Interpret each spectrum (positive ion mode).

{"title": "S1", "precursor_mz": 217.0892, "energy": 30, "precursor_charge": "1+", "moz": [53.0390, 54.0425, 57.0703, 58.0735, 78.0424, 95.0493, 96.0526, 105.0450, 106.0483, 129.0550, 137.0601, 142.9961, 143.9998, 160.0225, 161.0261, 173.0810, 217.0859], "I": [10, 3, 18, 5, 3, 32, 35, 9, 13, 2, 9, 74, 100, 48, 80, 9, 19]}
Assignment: Likely magnesium adduct ion: MgC4H16N3O4Na+. Confidence 0.55. It comes off at 71 s.

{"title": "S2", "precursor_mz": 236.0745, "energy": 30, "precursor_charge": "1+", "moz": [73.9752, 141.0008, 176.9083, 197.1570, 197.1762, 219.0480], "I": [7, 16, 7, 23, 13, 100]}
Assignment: Likely Diphenylsulfone, O=S(=O)(c1ccccc1)c1ccccc1 (C12H10O2S, [M+NH4]+). Confidence 0.83. It comes off at 72 s.
Possible structures for C12H10O2S [M+NH4]+ (probability): Diphenylsulfone, O=S(=O)(c1ccccc1)c1ccccc1 0.83; not listed 0.17
Peak assignments: m/z 141.0008 C6H5O2S+ (C6H9N lost); m/z 219.0480 C12H11O2S+ (NH3 lost)

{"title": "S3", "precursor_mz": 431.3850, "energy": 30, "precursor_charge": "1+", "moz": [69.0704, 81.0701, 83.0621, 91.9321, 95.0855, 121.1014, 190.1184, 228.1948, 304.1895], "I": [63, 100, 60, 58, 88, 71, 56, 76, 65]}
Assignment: Ion formula probably C24H51N2O4+. A better scan would help confirm this. Confidence 0.78. It comes off at 72 s.
Peak assignments: m/z 69.0704 C5H9+; m/z 81.0701 C6H9+; m/z 95.0855 C7H11+; m/z 121.1014 C9H13+

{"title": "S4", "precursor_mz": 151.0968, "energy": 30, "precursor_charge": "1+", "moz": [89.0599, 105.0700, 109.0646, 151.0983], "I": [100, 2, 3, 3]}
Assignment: Likely Triethylene glycol, OCCOCCOCCO (C6H14O4, [M+H]+). Likely class: Organooxygen compounds. Confidence 0.77. It comes off at 73 s.
Possible structures for C6H14O4 [M+H]+ (probability): Triethylene glycol, OCCOCCOCCO 0.77; not listed 0.23
Peak assignments: m/z 89.0599 C4H9O2+ (C2H6O2 lost); m/z 151.0983 C6H15O4+ (precursor)

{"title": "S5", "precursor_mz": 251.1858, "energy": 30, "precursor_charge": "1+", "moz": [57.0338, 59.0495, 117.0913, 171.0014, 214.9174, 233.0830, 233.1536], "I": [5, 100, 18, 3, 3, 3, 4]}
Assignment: [M+H]+ of C12H26O5; best candidate, uncertain: Tetrapropylene glycol, CC(O)COC(C)COC(C)COC(C)CO. Likely class: Organooxygen compounds. Confidence 0.53. It comes off at 74 s.
Possible structures for C12H26O5 [M+H]+ (probability): Tetrapropylene glycol, CC(O)COC(C)COC(C)COC(C)CO 0.53; CC(O)COCC(C)OC(C)COCC(C)O 0.07; 1-[2-[2-(2-hydroxypropoxy)propoxy]propoxy]propan-2-ol, CC(O)COCC(C)OCC(C)OCC(C)O 0.06; 3-[3-[3-(3-hydroxypropoxy)propoxy]propoxy]propan-1-ol, OCCCOCCCOCCCOCCCO 0.04; not listed 0.30
Peak assignments: m/z 57.0338 C3H5O+; m/z 59.0495 C3H7O+; m/z 117.0913 C6H13O2+

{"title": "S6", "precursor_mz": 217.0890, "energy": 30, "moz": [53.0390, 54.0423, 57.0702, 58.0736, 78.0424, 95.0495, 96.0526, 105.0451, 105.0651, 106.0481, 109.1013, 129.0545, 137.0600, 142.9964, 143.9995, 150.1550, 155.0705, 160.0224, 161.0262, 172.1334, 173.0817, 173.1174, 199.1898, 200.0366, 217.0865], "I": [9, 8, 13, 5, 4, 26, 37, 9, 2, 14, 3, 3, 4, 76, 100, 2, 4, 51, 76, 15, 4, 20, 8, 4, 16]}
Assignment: Likely magnesium adduct ion: MgC4H16N3O4Na+. Confidence 0.55. The spectrum may be mixed. It comes off at 74 s.

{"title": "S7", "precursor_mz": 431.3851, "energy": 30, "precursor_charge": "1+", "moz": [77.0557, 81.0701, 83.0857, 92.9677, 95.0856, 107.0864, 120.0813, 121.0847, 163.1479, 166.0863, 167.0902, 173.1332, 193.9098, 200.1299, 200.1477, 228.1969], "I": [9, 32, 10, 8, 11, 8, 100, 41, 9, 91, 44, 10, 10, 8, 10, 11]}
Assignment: Ion formula probably C24H51N2O4+. A better scan would help confirm this. Confidence 0.78. It comes off at 75 s.
Peak assignments: m/z 81.0701 C6H9+; m/z 83.0857 C6H11+; m/z 95.0856 C7H11+; m/z 107.0864 C8H11+; m/z 120.0813 C8H10N+; m/z 163.1479 C12H19+; m/z 166.0863 C9H12NO2+; m/z 173.1332 C13H17+; m/z 228.1969 C13H26NO2+

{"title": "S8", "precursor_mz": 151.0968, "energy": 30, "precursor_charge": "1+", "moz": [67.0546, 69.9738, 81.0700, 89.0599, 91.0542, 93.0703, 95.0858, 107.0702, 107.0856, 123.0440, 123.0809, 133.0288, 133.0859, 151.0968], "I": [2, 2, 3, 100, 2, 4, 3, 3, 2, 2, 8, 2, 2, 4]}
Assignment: Likely Triethylene glycol, OCCOCCOCCO (C6H14O4, [M+H]+). Likely class: Organooxygen compounds. Confidence 0.80. It comes off at 76 s.
Possible structures for C6H14O4 [M+H]+ (probability): Triethylene glycol, OCCOCCOCCO 0.80; not listed 0.20
Peak assignments: m/z 89.0599 C4H9O2+ (C2H6O2 lost); m/z 151.0968 C6H15O4+ (precursor)

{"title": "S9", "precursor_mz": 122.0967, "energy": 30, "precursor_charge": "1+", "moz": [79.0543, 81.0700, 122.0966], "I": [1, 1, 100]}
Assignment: The ion is C8H12N+. A better scan would help confirm this. Confidence 0.98. It comes off at 78 s.
Peak assignments: m/z 79.0543 C6H7+ (C2H5N lost); m/z 81.0700 C6H9+ (C2H3N lost); m/z 122.0966 C8H12N+ (precursor)

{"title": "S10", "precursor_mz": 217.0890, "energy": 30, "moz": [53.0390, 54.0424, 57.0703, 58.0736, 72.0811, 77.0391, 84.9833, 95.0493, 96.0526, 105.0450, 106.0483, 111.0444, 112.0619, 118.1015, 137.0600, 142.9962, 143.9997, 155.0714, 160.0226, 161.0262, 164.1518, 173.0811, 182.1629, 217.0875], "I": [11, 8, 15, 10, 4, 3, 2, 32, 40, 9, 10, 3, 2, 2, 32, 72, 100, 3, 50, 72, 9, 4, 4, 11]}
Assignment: Likely magnesium adduct ion: MgC4H16N3O4Na+. Confidence 0.55. It comes off at 78 s.

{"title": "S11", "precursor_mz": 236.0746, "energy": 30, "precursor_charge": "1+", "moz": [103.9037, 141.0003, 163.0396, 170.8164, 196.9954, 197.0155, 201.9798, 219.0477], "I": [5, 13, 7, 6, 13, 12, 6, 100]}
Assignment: Ion formula probably C12H14NO2S+. Confidence 0.82. It comes off at 79 s.
Peak assignments: m/z 141.0003 C6H5O2S+ (C6H9N lost); m/z 219.0477 C12H11O2S+ (NH3 lost)

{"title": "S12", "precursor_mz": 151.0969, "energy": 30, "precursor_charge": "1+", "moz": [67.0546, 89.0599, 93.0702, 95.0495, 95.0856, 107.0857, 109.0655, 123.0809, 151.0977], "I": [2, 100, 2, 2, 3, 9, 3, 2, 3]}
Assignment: Likely Triethylene glycol, OCCOCCOCCO (C6H14O4, [M+H]+). Likely class: Organooxygen compounds. Confidence 0.78. It comes off at 80 s.
Possible structures for C6H14O4 [M+H]+ (probability): Triethylene glycol, OCCOCCOCCO 0.78; not listed 0.22
Peak assignments: m/z 89.0599 C4H9O2+ (C2H6O2 lost); m/z 151.0977 C6H15O4+ (precursor)

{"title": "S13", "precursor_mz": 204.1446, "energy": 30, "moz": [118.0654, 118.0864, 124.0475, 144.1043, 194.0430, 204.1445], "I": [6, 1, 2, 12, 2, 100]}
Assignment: Unknown. It comes off at 80 s.

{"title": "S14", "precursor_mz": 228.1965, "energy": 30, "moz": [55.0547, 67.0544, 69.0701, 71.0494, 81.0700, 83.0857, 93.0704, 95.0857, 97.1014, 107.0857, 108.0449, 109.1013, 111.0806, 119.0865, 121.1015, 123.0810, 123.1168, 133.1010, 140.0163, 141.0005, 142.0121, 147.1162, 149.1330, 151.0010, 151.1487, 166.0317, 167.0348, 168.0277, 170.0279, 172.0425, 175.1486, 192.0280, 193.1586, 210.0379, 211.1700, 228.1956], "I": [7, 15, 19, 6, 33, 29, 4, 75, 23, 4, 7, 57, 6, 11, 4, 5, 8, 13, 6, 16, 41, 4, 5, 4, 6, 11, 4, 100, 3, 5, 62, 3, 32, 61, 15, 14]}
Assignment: The ion is C13H26NO2+. Confidence 1.00. It comes off at 81 s.
Peak assignments: m/z 55.0547 C4H7+; m/z 67.0544 C5H7+; m/z 69.0701 C5H9+; m/z 71.0494 C4H7O+; m/z 81.0700 C6H9+; m/z 83.0857 C6H11+; m/z 95.0857 C7H11+; m/z 97.1014 C7H13+; m/z 109.1013 C8H13+; m/z 111.0806 C7H11O+; m/z 119.0865 C9H11+; m/z 121.1015 C9H13+; m/z 123.0810 C8H11O+; m/z 123.1168 C9H15+; m/z 133.1010 C10H13+ (C3H13NO2 lost); m/z 149.1330 C11H17+ (C2H9NO2 lost); m/z 151.1487 C11H19+ (C2H7NO2 lost); m/z 175.1486 C13H19+ (2 H2O + NH3 lost); m/z 193.1586 C13H21O+ (H2O + NH3 lost); m/z 211.1700 C13H23O2+ (NH3 lost); m/z 228.1956 C13H26NO2+ (precursor)

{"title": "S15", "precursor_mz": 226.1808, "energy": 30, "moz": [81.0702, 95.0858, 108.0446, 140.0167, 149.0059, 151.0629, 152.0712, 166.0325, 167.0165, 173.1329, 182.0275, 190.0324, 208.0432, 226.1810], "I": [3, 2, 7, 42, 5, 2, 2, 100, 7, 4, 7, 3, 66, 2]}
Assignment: The ion is C13H24NO2+. A better scan would help confirm this. Much of the strong signal is not assigned to this ion. The spectrum may be mixed. It comes off at 81 s.

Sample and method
Sample origin: Homo sapiens
Instrument: Thermo Q Exactive Plus Orbitrap
Method: HILIC, positive mode
Time: time point 11
Material: jejunum lumen supernatant
Sample: factor: Time point 11
Study: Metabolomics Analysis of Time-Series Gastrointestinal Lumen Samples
